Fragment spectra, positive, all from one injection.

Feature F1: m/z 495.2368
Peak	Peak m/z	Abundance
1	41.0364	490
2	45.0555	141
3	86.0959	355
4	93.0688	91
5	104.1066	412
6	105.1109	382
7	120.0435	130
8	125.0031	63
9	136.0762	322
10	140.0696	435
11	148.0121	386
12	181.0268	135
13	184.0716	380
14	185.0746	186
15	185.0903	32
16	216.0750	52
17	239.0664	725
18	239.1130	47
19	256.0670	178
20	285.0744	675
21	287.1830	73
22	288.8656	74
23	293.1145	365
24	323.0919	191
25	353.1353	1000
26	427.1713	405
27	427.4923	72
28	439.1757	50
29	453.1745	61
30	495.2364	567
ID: Precursor loses C5H8 to 427.1713. By mass alone: 136.0762 C8H10NO+, 104.1066 C5H14NO+, 86.0959 C5H12N+. RT = 405 s

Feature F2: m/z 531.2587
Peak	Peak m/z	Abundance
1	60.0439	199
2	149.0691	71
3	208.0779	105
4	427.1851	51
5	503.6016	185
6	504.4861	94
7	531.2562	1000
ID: Best ion formula, uncertain: C27H40NaO9+. A better scan would help confirm this. RT = 406 s

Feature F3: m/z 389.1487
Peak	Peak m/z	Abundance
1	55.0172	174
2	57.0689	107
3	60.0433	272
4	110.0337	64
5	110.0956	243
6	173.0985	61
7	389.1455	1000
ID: Best ion formula, uncertain: C21H22N2NaO4+. Another ion of the same compound would help confirm this. (p = 0.75). RT = 407 s.
Peaks: 389.1455 = C21H22N2NaO4+ (precursor); 110.0956 = C7H12N+; 60.0433 = C2H6NO+; 57.0689 = C4H9+; 55.0172 = C3H3O+

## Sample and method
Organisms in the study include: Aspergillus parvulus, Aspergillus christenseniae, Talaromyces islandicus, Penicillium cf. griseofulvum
Mass spectrometer: 6545 Q-TOF LC/MS
Study design: Screening of filamentous fungi for production of quinones (toluquinone, terreic acid, anthraquinones) on several agar and liquid media. Extracts of colonies, agar or supernatant were analysed by UHPLC-DAD-QTOF MS to see which strains and media yield the quinones.
Title: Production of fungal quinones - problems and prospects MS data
